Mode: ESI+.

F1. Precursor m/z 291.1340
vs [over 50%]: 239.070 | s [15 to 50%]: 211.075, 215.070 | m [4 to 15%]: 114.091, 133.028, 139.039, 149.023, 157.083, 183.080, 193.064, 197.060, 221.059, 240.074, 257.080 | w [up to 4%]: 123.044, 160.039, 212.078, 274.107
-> Tentative composition C15H19N2O4+. Some main peaks are unassigned, so the spectrum may be mixed. tR 7.1 min.

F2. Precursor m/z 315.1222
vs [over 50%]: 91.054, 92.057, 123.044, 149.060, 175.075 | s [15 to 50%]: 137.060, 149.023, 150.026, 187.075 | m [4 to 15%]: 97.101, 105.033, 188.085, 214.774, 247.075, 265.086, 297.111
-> Tentative composition C18H19O5+. tR 7.1 min.
Fragment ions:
- 297.111 C18H17O4+ (H2O lost)
- 265.086 C17H13O3+ (CH6O2 lost)
- 247.075 C17H11O2+ (CH8O3 lost)
- 187.075 C12H11O2+
- 175.075 C11H11O2+
- 149.060 C9H9O2+
- 149.023 C8H5O3+
- 137.060 C8H9O2+
- 123.044 C7H7O2+
- 105.033 C7H5O+
- 97.101 C7H13+
- 91.054 C7H7+

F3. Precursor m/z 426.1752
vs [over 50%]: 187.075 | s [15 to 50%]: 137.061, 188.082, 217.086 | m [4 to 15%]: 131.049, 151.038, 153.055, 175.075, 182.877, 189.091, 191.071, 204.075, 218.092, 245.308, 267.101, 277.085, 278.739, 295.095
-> Candidate ion formulas, none certain: C20H28NO9+, score 0.39. tR 7.2 min.

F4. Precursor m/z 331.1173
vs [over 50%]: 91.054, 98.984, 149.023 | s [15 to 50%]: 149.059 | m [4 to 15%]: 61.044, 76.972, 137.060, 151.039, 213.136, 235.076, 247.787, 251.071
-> C18H19O6+; most likely C18H18O6 as [M+H]+. No structure assigned. tR 7.2 min.
Fragment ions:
- 251.071 C16H11O3+ (C2H8O3 lost)
- 235.076 C16H11O2+ (C2H8O4 lost)
- 151.039 C8H7O3+
- 149.059 C9H9O2+
- 149.023 C8H5O3+
- 137.060 C8H9O2+
- 91.054 C7H7+

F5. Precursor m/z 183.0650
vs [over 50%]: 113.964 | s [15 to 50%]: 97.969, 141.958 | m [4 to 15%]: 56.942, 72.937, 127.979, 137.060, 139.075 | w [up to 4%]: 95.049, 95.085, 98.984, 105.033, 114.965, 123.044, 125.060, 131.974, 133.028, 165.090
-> C9H11O4+; most likely C9H10O4 as [M+H]+. No structure assigned. Some main peaks are unassigned, so the spectrum may be mixed. tR 7.2 min.

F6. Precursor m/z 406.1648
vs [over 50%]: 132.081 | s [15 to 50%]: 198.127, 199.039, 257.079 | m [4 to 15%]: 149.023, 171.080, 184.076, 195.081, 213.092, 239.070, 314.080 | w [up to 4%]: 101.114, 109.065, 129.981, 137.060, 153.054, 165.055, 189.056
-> Tentative composition C24H24NO5+. tR 7.2 min.
Fragment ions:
- 257.079 C15H13O4+
- 239.070 C15H11O3+
- 213.092 C14H13O2+
- 199.039 C12H7O3+
- 198.127 C14H16N+
- 195.081 C14H11O+
- 184.076 C12H10NO+
- 171.080 C12H11O+
- 149.023 C8H5O3+
- 132.081 C9H10N+

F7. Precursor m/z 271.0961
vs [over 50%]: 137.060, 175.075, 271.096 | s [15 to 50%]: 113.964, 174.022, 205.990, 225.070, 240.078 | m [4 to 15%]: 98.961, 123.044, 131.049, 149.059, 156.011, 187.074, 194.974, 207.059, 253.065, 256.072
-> Tentative composition C16H15O4+. tR 7.2 min.
Fragment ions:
- 271.096 precursor
- 187.074 C12H11O2+ (C4H4O2 lost)
- 175.075 C11H11O2+ (C5H4O2 lost)
- 149.059 C9H9O2+
- 137.060 C8H9O2+
- 131.049 C9H7O+
- 123.044 C7H7O2+

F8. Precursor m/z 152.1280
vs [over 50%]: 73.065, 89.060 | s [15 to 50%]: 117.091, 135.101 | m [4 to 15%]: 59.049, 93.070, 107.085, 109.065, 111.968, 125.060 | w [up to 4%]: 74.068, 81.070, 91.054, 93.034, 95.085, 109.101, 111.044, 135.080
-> Tentatively 2-(2-Ethoxyethoxy)ethanol, CCOCCOCCO (C6H14O3, [M+NH4]+). Likely class: Organooxygen compounds. tR 7.1 min.
Possible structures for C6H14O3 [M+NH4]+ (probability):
- 2-(2-Ethoxyethoxy)ethanol, CCOCCOCCO (0.50)
- something else (0.50)
Fragment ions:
- 135.101 C6H15O3+ (NH3 lost)
- 117.091 C6H13O2+ (H2O + NH3 lost)
- 89.060 C4H9O2+ (C2H9NO lost)
- 73.065 C4H9O+ (C2H9NO2 lost)
- 59.049 C3H7O+ (C3H11NO2 lost)

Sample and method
Organisms in the study include: Bacteria, Fungi
Mass spectrometer: Q Exactive Plus
Extract: 50% methanol soak
Method: reverse phase LC-MS/MS, Q Exactive Plus
Material: wood shavings extract
Data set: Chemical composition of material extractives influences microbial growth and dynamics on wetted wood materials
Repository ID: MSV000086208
